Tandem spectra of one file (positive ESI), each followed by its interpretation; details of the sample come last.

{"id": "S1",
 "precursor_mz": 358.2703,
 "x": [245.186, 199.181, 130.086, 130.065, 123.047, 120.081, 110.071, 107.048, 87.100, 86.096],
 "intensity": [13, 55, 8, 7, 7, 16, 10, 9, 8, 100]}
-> C18H36N3O4+; most likely C18H35N3O4 as [M+H]+. No structure assigned. A better scan would help confirm this. RT = 3.8 min.
Peaks:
  245.186 = C12H25N2O3+ loss of C6H11NO
  199.181 = C11H23N2O+ loss of C7H13NO3
  130.086 = C6H12NO2+
  130.065 = C9H8N+
  120.081 = C8H10N+
  110.071 = C5H8N3+
  86.096 = C5H12N+
Candidates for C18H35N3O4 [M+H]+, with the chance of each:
  Leu-leu-leu, CC(C)CC(N)C(=O)NC(CC(C)C)C(=O)NC(CC(C)C)C(=O)O, p=0.12
  Leu-Leu-Ile, CCC(C)C(NC(=O)C(CC(C)C)NC(=O)C(N)CC(C)C)C(=O)O, p=0.03
  Ile-Ile-Ile, CCC(C)C(N)C(=O)NC(C(=O)NC(C(=O)O)C(C)CC)C(C)CC, p=0.03
  other, p=0.82

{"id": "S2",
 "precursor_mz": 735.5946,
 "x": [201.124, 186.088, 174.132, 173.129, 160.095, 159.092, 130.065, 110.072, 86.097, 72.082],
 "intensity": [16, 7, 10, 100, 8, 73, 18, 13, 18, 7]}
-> Small ions: 173.129 C8H17N2O2+, 159.092 C10H11N2+, 130.065 C9H8N+, 86.097 C5H12N+. Commonly read as 159.092 (tryptophan immonium), 130.065 (indole methylene), 86.097 (leucine or isoleucine immonium), though other structures fit. RT = 4.0 min

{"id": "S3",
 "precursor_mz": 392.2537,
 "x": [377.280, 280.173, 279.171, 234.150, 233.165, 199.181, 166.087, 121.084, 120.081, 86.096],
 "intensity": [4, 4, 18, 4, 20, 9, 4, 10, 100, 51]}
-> Tentatively Leu-Ile-Phe, CCC(C)C(NC(=O)C(N)CC(C)C)C(=O)NC(Cc1ccccc1)C(=O)O or a related isomer (C21H33N3O4, [M+H]+). RT = 4.0 min.
Peaks:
  233.165 = C14H21N2O+ loss of C7H13NO3
  199.181 = C11H23N2O+ loss of C10H11NO3
  120.081 = C8H10N+
  86.096 = C5H12N+
Candidates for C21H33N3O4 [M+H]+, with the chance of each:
  Leu-Leu-Phe, CC(C)CC(N)C(=O)NC(CC(C)C)C(=O)NC(Cc1ccccc1)C(=O)O, p=0.23
  Ile-Leu-Phe, CCC(C)C(N)C(=O)NC(CC(C)C)C(=O)NC(Cc1ccccc1)C(=O)O, p=0.04
  Leu-Ile-Phe, CCC(C)C(NC(=O)C(N)CC(C)C)C(=O)NC(Cc1ccccc1)C(=O)O, p=0.03
  other, p=0.70

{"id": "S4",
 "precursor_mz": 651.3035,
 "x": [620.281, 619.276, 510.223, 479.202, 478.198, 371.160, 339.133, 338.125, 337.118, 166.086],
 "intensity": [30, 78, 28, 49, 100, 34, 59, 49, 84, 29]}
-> C34H43N4O9+; most likely C34H42N4O9 as [M+H]+. No structure assigned. Class: Tetrapyrroles and derivatives. RT = 4.1 min.
Peaks:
  619.276 = C33H39N4O8+ loss of CH4O
  510.223 = C27H32N3O7+ loss of C7H11NO2
  478.198 = C26H28N3O6+ loss of C8H15NO3
  371.160 = C20H23N2O5+
  339.133 = C19H19N2O4+
  338.125 = C19H18N2O4+•
  337.118 = C19H17N2O4+
  166.086 = C9H12NO2+
Candidates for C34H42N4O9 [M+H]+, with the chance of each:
  COC(=O)C1C(=O)c2c([nH]c(CC3NC(=O)C(C)=C3CCO)c2C)C1c1[nH]c(CC2NC(=O)C(CCO)=C2C)c(C)c1CCC(=O)O (in silico), p=0.17
  other, p=0.83

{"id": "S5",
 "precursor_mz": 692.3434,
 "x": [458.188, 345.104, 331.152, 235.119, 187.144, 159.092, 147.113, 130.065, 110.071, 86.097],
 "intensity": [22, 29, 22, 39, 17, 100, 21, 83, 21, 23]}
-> Small ions: 159.092 C10H11N2+, 147.113 C6H15N2O2+, 130.065 C9H8N+, 110.071 C5H8N3+, 86.097 C5H12N+. Commonly read as 159.092 (tryptophan immonium), 130.065 (indole methylene), 110.071 (histidine immonium), though other structures fit. RT = 4.2 min

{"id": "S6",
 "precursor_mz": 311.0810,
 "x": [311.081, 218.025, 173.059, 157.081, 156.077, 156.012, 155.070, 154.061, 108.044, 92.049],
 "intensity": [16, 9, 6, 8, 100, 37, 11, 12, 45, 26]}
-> Likely Sulfadimethoxine, COc1cc(NS(=O)(=O)c2ccc(N)cc2)nc(OC)n1 (C12H14N4O4S, [M+H]+). Class: Benzene and substituted derivatives. RT = 4.3 min.
Peaks:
  311.081 = C12H15N4O4S+ precursor
  156.077 = C6H10N3O2+ from *Nc1cc(OC)nc(OC)n1
  156.012 = C6H6NO2S+ from *S(=O)(=O)c1ccc(N)cc1
  155.070 = C8H11O3+ loss of C4H4N4OS
  154.061 = C6H8N3O2+ from *Nc1cc(OC)nc(OC)n1
  108.044 = C6H6NO+
  92.049 = C6H6N+ from *c1ccc(N)cc1
Candidates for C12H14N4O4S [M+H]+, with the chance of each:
  Sulfadimethoxine, COc1cc(NS(=O)(=O)c2ccc(N)cc2)nc(OC)n1, p=0.79
  sulphamoprine, COc1cc(OC)nc(NS(=O)(=O)c2ccc(N)cc2)n1, p=0.09
  Sulfadoxine, COc1ncnc(NS(=O)(=O)c2ccc(N)cc2)c1OC, p=0.05
  other, p=0.07

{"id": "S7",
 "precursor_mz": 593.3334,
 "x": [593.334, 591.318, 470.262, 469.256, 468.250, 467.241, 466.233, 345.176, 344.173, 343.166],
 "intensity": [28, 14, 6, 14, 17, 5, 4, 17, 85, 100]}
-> C33H45N4O6+; most likely C33H44N4O6 as [M+H]+. No structure assigned. Class: Tetrapyrroles and derivatives. RT = 4.4 min.
Peaks:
  593.334 = C33H45N4O6+ precursor
  469.256 = C26H35N3O5+•
  468.250 = C26H34N3O5+ loss of C7H11NO
  466.233 = C26H32N3O5+ loss of C7H13NO
  344.173 = C19H24N2O4+•
  343.166 = C19H23N2O4+
Candidates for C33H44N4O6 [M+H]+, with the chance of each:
  CCC1=C(C)C(=O)NC1CC1=NC(=Cc2[nH]c(CC3NC(=O)C(CC)C3C)c(C)c2CCC(=O)O)C(CCC(=O)O)=C1C (in silico), p=0.12
  CCC=C(C)C(Cc1[nH]c(C=C2N=C(CC3NC(=O)C(C)=C3CC)C(C)=C2CCC(=O)O)c(CCC(=O)O)c1C)NC=O, p=0.04
  other, p=0.84

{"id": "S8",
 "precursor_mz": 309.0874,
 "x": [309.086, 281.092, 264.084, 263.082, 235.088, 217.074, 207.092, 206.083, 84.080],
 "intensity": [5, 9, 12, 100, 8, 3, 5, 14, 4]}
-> Likely Flazin, O=C(O)c1cc2c([nH]c3ccccc32)c(-c2ccc(CO)o2)n1 (C17H12N2O4, [M+H]+). Class: Harmala alkaloids. RT = 4.4 min.
Peaks:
  309.086 = C17H13N2O4+ precursor
  281.092 = C16H13N2O3+ loss of CO
  263.082 = C16H11N2O2+ loss of CH2O2
  207.092 = C14H11N2+ loss of C3H2O4
  206.083 = C14H10N2+•
Candidates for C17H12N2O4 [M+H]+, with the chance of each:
  Flazin, O=C(O)c1cc2c([nH]c3ccccc32)c(-c2ccc(CO)o2)n1, p=0.81
  other, p=0.19

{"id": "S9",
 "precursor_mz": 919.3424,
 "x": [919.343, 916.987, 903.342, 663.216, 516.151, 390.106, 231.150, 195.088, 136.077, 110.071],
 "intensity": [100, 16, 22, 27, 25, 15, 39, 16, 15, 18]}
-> Small ions: 110.071 C5H8N3+. Commonly read as 110.071 (histidine immonium), though other structures fit. RT = 4.8 min

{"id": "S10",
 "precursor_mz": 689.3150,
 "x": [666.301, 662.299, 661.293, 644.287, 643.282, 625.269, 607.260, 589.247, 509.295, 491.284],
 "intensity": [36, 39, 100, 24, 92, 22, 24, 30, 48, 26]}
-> Not annotated. RT = 4.8 min

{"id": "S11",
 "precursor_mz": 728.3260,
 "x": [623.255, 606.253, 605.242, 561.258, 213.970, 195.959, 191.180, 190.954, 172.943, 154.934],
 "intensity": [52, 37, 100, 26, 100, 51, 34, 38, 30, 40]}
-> Unknown. RT = 5.2 min

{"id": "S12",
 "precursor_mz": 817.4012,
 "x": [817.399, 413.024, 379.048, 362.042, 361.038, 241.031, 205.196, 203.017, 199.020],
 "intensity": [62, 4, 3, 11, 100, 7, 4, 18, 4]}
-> Likely Betavulgaroside IV, CC1(C)CCC2(C(=O)O)CCC3(C)C(=CCC4C5(C)CCC(OC6OC(C(=O)O)C(O)C(OC(OCC(=O)O)C(O)C(=O)O)C6O)C(C)(C)C5CCC43C)C2C1 or a close isomer (C41H62O15, [M+Na]+). RT = 6.4 min.
Peaks:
  817.399 = C41H62NaO15+ precursor
  361.038 = C11H14NaO12+
  203.017 = C5H8NaO7+
Candidates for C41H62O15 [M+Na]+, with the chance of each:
  Betavulgaroside IV, CC1(C)CCC2(C(=O)O)CCC3(C)C(=CCC4C5(C)CCC(OC6OC(C(=O)O)C(O)C(OC(OCC(=O)O)C(O)C(=O)O)C6O)C(C)(C)C5CCC43C)C2C1, p=0.71
  other, p=0.29

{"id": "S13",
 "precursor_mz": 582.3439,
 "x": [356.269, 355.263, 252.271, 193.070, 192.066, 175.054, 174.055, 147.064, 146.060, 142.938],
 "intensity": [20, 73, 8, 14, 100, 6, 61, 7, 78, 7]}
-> C34H48NO7+; most likely C34H47NO7 as [M+H]+. No structure assigned. A better scan would help confirm this. RT = 6.4 min.
Peaks:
  355.263 = C24H35O2+
  192.066 = C10H10NO3+
  174.055 = C10H8NO2+
  146.060 = C9H8NO+
Candidates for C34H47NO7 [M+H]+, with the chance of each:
  CC(CCC(=O)O)C1CCC2C3C(O)CC4CC(OC(=O)CC5C(=O)Nc6ccccc65)CCC4(C)C3CC(O)C12C (in silico), p=0.18
  other, p=0.82

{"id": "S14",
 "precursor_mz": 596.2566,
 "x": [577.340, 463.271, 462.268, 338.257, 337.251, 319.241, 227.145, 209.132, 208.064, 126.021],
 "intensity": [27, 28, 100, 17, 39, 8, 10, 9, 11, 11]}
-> The ion is C26H46NO10S2+. RT = 6.7 min

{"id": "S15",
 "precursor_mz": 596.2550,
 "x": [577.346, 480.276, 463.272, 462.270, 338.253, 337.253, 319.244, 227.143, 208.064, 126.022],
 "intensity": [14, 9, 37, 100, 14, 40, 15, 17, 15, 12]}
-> Tentatively 3-Sulfocholyltaurine, CC(CCC(=O)NCCS(=O)(=O)O)C1CCC2C3C(O)CC4CC(OS(=O)(=O)O)CCC4(C)C3CC(O)C12C or a related isomer (C26H45NO10S2, [M+H]+). Class: Steroids and steroid derivatives. RT = 6.7 min.
Peaks:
  337.253 = C24H33O+
  227.143 = C16H19O+
  208.064 = C7H14NO4S+
  126.022 = C2H8NO3S+
Candidates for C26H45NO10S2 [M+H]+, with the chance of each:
  3-Sulfocholyltaurine, CC(CCC(=O)NCCS(=O)(=O)O)C1CCC2C3C(O)CC4CC(OS(=O)(=O)O)CCC4(C)C3CC(O)C12C, p=0.40
  CC(CCC(=O)NCCS(=O)(=O)O)C1CCC2C3C(OS(=O)(=O)O)CC4CC(O)CCC4(C)C3CC(O)C12C, p=0.13
  CC(CCC(=O)NCCS(=O)(=O)O)C1CCC2C3C(OS(=O)(=O)O)C(O)C4CC(O)CCC4(C)C3CCC12C, p=0.06
  other, p=0.41

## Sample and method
Organism or sample type: Mus musculus
MS platform: maXis
Preparation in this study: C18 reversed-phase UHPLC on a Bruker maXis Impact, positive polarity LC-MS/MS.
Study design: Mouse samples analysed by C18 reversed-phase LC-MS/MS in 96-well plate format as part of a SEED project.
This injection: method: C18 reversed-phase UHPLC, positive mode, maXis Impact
Title: SEED - select analysis files
